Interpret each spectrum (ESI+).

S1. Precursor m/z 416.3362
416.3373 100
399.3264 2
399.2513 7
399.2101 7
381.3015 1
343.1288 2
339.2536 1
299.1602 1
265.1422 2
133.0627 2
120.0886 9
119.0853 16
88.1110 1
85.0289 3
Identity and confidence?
Ion formula C23H46NO5+; adduct and structure open. It comes off at 69 s.

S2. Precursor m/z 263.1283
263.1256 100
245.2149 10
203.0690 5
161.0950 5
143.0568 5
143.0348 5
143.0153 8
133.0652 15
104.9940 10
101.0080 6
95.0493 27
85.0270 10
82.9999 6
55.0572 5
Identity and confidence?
Ion formula C15H19O4+; adduct and structure open. It comes off at 60 s.

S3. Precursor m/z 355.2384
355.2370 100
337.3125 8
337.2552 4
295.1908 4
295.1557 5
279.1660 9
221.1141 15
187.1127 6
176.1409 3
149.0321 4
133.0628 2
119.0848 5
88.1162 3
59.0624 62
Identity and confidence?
Ion formula C22H31N2O2+; adduct and structure open. Another ion of the same compound would help confirm this. It comes off at 79 s.

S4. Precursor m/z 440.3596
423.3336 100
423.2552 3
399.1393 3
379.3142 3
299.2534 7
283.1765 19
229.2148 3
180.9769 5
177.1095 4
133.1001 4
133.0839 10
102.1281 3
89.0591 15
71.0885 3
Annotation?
Mass differences fit NH3 to 423.3336. Low-mass fragments fit 89.0591 C4H9O2+. It comes off at 72 s.

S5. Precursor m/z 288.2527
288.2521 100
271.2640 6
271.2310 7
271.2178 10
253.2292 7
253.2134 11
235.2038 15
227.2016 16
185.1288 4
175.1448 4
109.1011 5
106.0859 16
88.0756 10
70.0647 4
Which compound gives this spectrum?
Ion formula C16H34NO3+; adduct and structure open. It comes off at 61 s.

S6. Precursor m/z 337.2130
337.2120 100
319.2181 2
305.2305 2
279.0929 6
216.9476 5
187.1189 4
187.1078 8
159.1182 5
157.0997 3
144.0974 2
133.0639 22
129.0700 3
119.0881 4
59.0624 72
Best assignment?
Tentative composition C18H34KO3+. Another ion of the same compound would help confirm this. It comes off at 67 s.

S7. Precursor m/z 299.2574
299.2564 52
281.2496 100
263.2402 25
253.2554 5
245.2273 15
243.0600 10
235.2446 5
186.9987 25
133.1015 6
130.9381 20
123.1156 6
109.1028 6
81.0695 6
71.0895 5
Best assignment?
Ion formula C18H35O3+; adduct and structure open. A better scan would help confirm this. It comes off at 66 s.

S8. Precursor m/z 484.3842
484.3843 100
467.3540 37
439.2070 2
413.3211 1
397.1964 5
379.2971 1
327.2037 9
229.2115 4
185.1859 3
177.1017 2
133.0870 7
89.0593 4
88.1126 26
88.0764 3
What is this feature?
Ion formula C24H54NO8+; adduct and structure open. A better scan would help confirm this. It comes off at 72 s.

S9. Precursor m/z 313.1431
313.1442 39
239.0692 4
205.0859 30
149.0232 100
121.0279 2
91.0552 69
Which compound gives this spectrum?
[M+H]+ of C19H20O4; probably Benzyl butyl phthalate, CCCCOC(=O)c1ccccc1C(=O)OCc1ccccc1 or a near isomer. It comes off at 66 s.
Assigned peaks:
- 313.1442 = C19H21O4+ (precursor)
- 239.0692 = C15H11O3+ (loss of C4H10O)
- 205.0859 = C12H13O3+
- 149.0232 = C8H5O3+
Structure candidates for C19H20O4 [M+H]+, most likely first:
- Benzyl butyl phthalate, CCCCOC(=O)c1ccccc1C(=O)OCc1ccccc1, p=0.72
- not listed, p=0.28

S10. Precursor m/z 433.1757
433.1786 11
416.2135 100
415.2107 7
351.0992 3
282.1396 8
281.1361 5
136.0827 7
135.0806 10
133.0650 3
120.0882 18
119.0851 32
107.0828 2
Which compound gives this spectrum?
Low-mass fragments fit 135.0806 C9H11O+, 119.0851 C9H11+. It comes off at 61 s.

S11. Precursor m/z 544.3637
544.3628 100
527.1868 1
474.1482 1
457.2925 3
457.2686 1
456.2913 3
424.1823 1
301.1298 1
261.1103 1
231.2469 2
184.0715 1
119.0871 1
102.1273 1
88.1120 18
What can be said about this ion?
Low-mass fragments fit 102.1273 C6H16N+, 88.1120 C5H14N+. It comes off at 65 s.

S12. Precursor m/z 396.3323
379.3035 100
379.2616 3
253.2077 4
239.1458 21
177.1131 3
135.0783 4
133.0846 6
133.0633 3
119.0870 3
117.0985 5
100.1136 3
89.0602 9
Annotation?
Likely formula C20H42O6 ([M+NH4]+, ion C20H46NO6+). A better scan would help confirm this. It comes off at 74 s.
Assigned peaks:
- 379.3035 = C20H43O6+ (loss of NH3)
- 89.0602 = C4H9O2+
Structure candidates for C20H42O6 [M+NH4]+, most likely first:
- 2-[2-[2-[2-(2-decoxyethoxy)ethoxy]ethoxy]ethoxy]ethanol, CCCCCCCCCCOCCOCCOCCOCCOCCO, p=0.34
- not listed, p=0.66

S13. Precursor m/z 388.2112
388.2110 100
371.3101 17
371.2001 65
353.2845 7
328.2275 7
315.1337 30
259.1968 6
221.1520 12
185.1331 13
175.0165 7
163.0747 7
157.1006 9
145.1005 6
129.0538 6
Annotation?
Low-mass fragments fit 157.1006 C12H13+, 145.1005 C11H13+. It comes off at 61 s.

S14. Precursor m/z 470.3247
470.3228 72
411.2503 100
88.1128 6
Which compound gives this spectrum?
A weak lead: CAR 20:4, C27H45NO4, [M+Na]+. It comes off at 79 s.
Assigned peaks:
- 470.3228 = C27H45NNaO4+ (precursor)
- 411.2503 = C24H36NaO4+ (loss of C3H9N)
- 88.1128 = C5H14N+

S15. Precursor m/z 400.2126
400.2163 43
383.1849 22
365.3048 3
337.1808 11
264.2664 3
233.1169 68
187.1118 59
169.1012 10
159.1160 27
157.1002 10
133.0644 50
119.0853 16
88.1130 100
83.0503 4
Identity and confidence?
Tentative composition C23H30NO5+. It comes off at 64 s.
Assigned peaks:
- 383.1849 = C23H27O5+ (loss of NH3)
- 337.1808 = C22H25O3+ (loss of CH5NO2)
- 233.1169 = C14H17O3+
- 187.1118 = C13H15O+
- 169.1012 = C13H13+
- 159.1160 = C12H15+
- 157.1002 = C12H13+
- 133.0644 = C9H9O+
- 119.0853 = C9H11+

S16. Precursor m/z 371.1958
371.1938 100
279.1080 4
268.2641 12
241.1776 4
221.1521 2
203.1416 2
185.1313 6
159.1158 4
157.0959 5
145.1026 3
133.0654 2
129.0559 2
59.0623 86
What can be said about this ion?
Ion formula C21H27N2O4+; adduct and structure open. Another ion of the same compound would help confirm this. It comes off at 67 s.

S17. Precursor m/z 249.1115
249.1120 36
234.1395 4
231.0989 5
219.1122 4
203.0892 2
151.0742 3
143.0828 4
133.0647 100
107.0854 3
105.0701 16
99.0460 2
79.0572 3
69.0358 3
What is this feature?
Candidate ion formulas, none certain: C14H17O4+ (score 0.91, explains 49%). The first would be C14H16O4 as [M+H]+. If C14H17O4+: fragment formulas: 133.0647 C9H9O+, 105.0701 C8H9+. It comes off at 76 s.

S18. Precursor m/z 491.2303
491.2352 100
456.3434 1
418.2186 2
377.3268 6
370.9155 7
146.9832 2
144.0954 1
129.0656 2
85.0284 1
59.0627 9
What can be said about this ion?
Low-mass fragments fit 129.0656 C5H9N2O2+, 85.0284 C4H5O2+. It comes off at 64 s.

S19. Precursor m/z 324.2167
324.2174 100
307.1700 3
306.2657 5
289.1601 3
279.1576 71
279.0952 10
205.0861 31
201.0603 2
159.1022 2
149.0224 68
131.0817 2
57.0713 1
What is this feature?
Ion formula C18H30NO4+; adduct and structure open. A better scan would help confirm this. It comes off at 67 s.
Assigned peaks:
- 324.2174 = C18H30NO4+ (precursor)
- 279.1576 = C16H23O4+ (loss of C2H7N)
- 149.0224 = C8H5O3+

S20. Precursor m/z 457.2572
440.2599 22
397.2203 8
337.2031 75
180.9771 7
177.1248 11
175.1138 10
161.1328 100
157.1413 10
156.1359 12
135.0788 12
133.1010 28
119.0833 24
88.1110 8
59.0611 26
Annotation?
Low-mass fragments fit 161.1328 C12H17+, 133.1010 C10H13+, 59.0611 C2H7N2+. It comes off at 64 s.

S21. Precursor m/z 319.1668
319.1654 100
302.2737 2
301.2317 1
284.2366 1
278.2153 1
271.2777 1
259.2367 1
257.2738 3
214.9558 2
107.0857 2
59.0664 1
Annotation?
Ion formula C20H24NaO2+; adduct and structure open. Another ion of the same compound would help confirm this. It comes off at 78 s.

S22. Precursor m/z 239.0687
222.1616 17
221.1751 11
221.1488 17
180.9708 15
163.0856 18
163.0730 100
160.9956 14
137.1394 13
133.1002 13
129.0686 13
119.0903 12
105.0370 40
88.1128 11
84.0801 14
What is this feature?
Low-mass fragments fit 88.1128 C5H14N+, 84.0801 C5H10N+. It comes off at 68 s.

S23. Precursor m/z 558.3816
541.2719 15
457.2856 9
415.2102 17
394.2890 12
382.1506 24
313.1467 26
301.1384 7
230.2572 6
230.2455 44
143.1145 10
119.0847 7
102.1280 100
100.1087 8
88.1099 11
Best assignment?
Low-mass fragments fit 119.0847 C9H11+, 102.1280 C6H16N+. It comes off at 62 s.

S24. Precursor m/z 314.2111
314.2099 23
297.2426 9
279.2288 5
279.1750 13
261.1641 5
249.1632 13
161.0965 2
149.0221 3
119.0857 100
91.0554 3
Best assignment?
Likely formula C20H24O2 ([M+NH4]+, ion C20H28NO2+). It comes off at 76 s.
Assigned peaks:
- 314.2099 = C20H28NO2+ (precursor)
- 279.1750 = C20H23O+ (loss of H2O + NH3)
- 261.1641 = C20H21+ (loss of 2 H2O + NH3)
- 249.1632 = C19H21+ (loss of CH7NO2)
- 119.0857 = C9H11+

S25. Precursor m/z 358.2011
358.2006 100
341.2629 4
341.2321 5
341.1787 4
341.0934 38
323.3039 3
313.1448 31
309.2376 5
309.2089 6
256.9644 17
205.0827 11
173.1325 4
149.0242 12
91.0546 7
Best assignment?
Tentative composition C21H28NO4+. This spectrum alone may not be enough to confirm it. It comes off at 64 s.

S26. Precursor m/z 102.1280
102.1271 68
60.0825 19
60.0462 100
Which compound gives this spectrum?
Tentative composition C6H16N+. It comes off at 71 s.

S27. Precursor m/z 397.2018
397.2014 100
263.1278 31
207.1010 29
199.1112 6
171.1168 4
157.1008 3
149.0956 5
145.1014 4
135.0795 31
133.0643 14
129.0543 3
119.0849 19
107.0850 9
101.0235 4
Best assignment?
Tentative composition C24H29O5+. It comes off at 71 s.
Assigned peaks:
- 397.2014 = C24H29O5+ (precursor)
- 263.1278 = C15H19O4+
- 207.1010 = C12H15O3+
- 199.1112 = C14H15O+
- 171.1168 = C13H15+
- 157.1008 = C12H13+
- 149.0956 = C10H13O+
- 145.1014 = C11H13+
- 135.0795 = C9H11O+
- 133.0643 = C9H9O+
- 129.0543 = C6H9O3+
- 119.0849 = C9H11+
- 107.0850 = C8H11+
- 101.0235 = C4H5O3+
Structure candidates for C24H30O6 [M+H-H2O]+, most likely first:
- Dimethyldibenzylidene sorbitol, Cc1ccc(C2OC3COC(c4ccc(C)c(C)c4)OC3C(C(O)CO)O2)cc1C, p=0.10
- Cc1cc(C)cc(C2OC3COC(c4cc(C)cc(C)c4)OC3C(C(O)CO)O2)c1, p=0.03
- not listed, p=0.87

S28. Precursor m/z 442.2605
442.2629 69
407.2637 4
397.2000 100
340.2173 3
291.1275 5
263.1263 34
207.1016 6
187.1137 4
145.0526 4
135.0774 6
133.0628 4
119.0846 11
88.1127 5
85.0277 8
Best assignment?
Low-mass fragments fit 119.0846 C9H11+, 88.1127 C5H14N+, 85.0277 C4H5O2+. It comes off at 72 s.

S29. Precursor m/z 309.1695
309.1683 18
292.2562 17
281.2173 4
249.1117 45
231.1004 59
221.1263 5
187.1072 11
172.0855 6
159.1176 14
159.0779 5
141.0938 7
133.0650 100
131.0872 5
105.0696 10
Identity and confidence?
Tentative composition C17H25O5+. A better scan would help confirm this. It comes off at 76 s.
Assigned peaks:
- 309.1683 = C17H25O5+ (precursor)
- 249.1117 = C14H17O4+ (loss of C3H8O)
- 231.1004 = C14H15O3+ (loss of C3H10O2)
- 133.0650 = C9H9O+
- 105.0696 = C8H9+

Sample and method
This injection: run type: pooled QC
Dataset: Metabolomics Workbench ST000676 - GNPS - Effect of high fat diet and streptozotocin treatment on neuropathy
